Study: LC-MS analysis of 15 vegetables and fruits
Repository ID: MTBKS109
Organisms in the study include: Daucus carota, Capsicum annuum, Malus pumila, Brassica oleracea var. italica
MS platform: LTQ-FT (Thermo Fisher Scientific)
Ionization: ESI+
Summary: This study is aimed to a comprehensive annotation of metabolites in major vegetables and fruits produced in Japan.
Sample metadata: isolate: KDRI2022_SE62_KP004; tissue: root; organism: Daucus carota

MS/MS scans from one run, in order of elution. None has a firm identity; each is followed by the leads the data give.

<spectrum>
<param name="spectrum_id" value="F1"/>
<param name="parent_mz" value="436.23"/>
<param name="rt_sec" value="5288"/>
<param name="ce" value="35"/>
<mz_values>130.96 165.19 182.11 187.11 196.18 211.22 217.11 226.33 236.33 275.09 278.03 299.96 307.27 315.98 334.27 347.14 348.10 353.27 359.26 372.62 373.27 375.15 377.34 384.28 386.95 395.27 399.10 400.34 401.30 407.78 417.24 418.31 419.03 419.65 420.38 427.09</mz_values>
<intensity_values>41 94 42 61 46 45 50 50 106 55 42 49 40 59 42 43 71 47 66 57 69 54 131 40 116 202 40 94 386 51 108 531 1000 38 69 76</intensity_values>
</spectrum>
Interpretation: Best ion formula, uncertain: C23H34NO7+. The call may need more than this one scan.

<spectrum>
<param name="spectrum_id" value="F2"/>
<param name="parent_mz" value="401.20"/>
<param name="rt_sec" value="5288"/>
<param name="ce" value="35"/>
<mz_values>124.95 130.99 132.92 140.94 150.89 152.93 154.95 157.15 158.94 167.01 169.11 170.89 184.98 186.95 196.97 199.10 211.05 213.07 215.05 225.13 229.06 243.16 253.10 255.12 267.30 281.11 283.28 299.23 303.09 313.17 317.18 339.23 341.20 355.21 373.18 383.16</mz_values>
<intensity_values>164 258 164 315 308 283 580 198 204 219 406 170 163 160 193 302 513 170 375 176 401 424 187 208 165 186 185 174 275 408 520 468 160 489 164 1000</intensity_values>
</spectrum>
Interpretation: Best ion formula, uncertain: C23H29O6+. The call may need more than this one scan.

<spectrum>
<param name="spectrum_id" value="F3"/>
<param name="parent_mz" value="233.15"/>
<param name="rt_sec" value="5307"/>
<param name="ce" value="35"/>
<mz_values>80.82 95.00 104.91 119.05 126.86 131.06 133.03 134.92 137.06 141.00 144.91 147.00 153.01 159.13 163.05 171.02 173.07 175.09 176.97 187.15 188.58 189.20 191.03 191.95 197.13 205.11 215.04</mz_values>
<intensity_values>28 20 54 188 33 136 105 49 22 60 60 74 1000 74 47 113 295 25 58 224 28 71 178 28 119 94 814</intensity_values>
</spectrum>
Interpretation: Best ion formula, uncertain: C15H21O2+. The call may need more than this one scan.
